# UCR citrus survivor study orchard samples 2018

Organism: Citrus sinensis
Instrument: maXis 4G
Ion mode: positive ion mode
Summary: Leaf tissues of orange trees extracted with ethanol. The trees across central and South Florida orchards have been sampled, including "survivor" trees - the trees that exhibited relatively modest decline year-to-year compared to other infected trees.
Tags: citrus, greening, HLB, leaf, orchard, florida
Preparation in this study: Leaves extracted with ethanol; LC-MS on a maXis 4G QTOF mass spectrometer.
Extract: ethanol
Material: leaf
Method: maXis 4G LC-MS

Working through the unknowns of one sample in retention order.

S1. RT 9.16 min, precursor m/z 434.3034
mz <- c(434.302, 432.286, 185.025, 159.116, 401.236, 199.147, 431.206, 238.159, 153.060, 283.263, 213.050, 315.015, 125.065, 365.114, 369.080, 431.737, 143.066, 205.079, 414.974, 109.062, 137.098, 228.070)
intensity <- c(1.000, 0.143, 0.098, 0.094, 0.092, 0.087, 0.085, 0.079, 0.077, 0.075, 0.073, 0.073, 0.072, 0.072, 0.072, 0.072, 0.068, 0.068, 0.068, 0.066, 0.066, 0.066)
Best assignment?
Ion formula C27H41NNaO2+; adduct and structure open. This ion alone may not settle the call.

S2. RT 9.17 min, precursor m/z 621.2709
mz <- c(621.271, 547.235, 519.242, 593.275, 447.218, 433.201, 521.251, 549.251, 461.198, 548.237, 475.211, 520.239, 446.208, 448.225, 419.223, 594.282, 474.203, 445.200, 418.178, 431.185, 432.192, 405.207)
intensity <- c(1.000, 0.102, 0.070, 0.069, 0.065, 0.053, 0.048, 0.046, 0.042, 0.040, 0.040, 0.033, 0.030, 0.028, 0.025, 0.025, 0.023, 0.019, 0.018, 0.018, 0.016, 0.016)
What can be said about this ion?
Losses from the precursor: CO to 593.275, C6H10O4 to 475.211.

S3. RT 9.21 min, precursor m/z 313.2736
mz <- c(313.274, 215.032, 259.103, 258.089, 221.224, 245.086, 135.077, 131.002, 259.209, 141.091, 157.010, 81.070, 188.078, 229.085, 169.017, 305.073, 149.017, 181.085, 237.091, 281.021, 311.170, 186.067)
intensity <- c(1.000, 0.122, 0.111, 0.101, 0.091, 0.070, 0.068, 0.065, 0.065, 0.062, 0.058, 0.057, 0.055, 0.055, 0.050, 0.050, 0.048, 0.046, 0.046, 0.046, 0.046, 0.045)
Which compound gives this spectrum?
Ion formula C19H37O3+; adduct and structure open. This scan alone may not settle the call.

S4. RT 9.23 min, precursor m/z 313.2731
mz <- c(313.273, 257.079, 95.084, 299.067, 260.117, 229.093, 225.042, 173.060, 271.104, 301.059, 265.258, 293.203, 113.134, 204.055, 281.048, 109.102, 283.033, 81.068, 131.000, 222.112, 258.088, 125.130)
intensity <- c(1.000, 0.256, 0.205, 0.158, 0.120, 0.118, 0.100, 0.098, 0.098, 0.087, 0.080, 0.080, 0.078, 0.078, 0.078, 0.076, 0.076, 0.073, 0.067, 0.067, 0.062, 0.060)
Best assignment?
Tentative composition C19H37O3+.

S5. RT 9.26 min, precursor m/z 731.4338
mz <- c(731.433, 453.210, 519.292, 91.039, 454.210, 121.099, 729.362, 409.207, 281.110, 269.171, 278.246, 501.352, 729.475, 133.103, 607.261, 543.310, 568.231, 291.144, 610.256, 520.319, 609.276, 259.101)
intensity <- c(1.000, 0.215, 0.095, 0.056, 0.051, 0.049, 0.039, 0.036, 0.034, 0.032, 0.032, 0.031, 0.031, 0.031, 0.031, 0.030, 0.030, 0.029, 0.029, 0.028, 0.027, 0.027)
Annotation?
Low-mass fragments fit 91.039 C3H7O3+.

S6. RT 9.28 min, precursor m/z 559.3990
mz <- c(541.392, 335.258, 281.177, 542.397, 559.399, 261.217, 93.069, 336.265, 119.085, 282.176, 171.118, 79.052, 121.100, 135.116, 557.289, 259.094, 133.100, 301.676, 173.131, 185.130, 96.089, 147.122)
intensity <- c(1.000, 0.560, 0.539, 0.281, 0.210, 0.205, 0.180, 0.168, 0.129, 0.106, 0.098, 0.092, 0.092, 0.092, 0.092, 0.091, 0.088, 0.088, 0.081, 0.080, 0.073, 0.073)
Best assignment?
Ion formula C34H55O6+; adduct and structure open. This scan alone may not settle the call.

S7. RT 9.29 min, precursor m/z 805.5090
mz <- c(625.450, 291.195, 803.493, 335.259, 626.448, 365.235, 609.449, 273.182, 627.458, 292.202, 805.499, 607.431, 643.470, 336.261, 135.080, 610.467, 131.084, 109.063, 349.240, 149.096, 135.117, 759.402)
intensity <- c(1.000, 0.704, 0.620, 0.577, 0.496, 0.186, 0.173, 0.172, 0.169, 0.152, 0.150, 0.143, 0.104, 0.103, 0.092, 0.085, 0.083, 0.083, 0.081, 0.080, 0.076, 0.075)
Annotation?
Low-mass fragments fit 149.096 C10H13O+, 135.117 C10H15+, 135.080 C9H11O+.

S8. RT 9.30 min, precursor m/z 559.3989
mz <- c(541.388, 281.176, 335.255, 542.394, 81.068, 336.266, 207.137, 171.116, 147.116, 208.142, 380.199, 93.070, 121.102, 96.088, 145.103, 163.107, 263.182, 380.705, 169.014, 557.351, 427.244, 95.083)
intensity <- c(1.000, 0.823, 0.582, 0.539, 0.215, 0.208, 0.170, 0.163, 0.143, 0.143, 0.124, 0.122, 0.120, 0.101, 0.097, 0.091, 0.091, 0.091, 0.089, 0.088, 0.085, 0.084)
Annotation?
Ion formula C34H55O6+; adduct and structure open. This scan alone may not settle the call. Estimated probability 0.95.
Peaks:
542.394 C34H54O5+•
541.388 C34H53O5+
336.266 C21H36O3+•
335.255 C21H35O3+
207.137 C13H19O2+
171.116 C13H15+
147.116 C11H15+
93.070 C7H9+

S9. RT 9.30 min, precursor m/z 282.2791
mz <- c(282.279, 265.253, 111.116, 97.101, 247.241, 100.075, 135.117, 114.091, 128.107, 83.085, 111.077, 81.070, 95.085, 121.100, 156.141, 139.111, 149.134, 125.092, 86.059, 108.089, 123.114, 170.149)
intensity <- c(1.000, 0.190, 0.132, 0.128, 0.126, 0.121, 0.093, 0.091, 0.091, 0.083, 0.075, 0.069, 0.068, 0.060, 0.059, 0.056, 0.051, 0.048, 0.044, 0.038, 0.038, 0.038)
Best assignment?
Ion formula C18H36NO+; adduct and structure open. Likely class: Fatty Acyls. Estimated probability 1.00.
Peaks:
282.279 C18H36NO+ precursor
247.241 C18H31+
139.111 C9H15O+
135.117 C10H15+
128.107 C7H14NO+
121.100 C9H13+
114.091 C6H12NO+
111.116 C8H15+
100.075 C5H10NO+
97.101 C7H13+
95.085 C7H11+
86.059 C4H8NO+
83.085 C6H11+
81.070 C6H9+

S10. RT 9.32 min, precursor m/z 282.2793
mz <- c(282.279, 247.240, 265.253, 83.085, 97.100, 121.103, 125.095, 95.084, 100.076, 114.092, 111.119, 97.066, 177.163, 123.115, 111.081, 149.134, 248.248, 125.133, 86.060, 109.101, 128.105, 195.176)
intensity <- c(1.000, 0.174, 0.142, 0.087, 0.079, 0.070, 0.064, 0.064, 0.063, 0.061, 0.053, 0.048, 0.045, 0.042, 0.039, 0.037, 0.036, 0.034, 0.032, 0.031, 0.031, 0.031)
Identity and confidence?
Tentatively the lipid FA 18:1 amide (C18H35NO, [M+H]+). Estimated probability 0.56.
Peaks:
282.279 C18H36NO+ precursor
265.253 C18H33O+
247.240 C18H31+
125.133 C9H17+
125.095 C8H13O+
109.101 C8H13+
100.076 C5H10NO+
97.100 C7H13+
86.060 C4H8NO+
83.085 C6H11+

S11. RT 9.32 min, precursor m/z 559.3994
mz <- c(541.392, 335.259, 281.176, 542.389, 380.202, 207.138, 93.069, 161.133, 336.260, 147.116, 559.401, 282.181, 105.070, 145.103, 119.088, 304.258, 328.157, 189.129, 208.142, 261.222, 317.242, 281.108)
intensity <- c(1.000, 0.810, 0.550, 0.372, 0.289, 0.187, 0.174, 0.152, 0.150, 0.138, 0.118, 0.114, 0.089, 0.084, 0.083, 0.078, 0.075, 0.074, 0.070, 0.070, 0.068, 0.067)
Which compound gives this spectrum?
Ion formula C34H55O6+; adduct and structure open. This scan alone may not settle the call.

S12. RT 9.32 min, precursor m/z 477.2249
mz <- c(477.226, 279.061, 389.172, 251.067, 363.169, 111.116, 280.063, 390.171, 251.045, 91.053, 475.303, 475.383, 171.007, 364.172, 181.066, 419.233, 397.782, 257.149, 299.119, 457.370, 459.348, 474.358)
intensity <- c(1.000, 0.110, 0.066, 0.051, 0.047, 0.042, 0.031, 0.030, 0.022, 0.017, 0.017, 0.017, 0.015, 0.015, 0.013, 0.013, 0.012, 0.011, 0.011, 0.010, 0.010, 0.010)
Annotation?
Low-mass fragments fit 111.116 C8H15+, 91.053 C7H7+. Often a marker: 91.053 (benzyl or tropylium); isomers are possible.

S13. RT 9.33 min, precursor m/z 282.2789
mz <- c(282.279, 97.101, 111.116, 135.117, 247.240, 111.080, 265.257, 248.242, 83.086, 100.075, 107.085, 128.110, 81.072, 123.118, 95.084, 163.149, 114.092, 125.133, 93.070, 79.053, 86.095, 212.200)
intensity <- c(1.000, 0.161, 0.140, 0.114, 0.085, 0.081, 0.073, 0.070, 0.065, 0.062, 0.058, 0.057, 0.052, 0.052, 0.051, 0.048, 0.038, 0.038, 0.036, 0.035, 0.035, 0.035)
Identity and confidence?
Tentatively the lipid FA 18:1 amide (C18H35NO, [M+H]+). Estimated probability 0.54.
Peaks:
282.279 C18H36NO+ precursor
247.240 C18H31+
212.200 C13H26NO+
135.117 C10H15+
111.116 C8H15+
111.080 C7H11O+
107.085 C8H11+
100.075 C5H10NO+
97.101 C7H13+
95.084 C7H11+
93.070 C7H9+
83.086 C6H11+
79.053 C6H7+

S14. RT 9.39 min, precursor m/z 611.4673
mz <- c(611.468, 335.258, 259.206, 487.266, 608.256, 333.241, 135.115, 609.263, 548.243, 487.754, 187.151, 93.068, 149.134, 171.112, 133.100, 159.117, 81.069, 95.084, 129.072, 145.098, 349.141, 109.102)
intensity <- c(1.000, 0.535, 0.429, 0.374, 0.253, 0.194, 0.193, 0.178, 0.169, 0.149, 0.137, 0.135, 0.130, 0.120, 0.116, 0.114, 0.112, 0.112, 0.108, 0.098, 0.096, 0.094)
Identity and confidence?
Tentative composition C39H63O5+.

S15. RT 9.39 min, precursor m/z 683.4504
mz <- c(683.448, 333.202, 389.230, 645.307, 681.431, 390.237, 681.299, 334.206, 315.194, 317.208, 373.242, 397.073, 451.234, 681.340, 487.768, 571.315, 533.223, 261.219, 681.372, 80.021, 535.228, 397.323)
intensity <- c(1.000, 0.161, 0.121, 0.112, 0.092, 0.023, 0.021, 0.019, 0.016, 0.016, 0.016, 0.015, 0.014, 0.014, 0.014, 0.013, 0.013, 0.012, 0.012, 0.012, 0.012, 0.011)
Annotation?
Tentative composition C39H64NaO8+. This scan alone may not settle the call. Estimated probability 0.67.
Peaks:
683.448 C39H64NaO8+ precursor
389.230 C23H33O5+
315.194 C20H27O3+
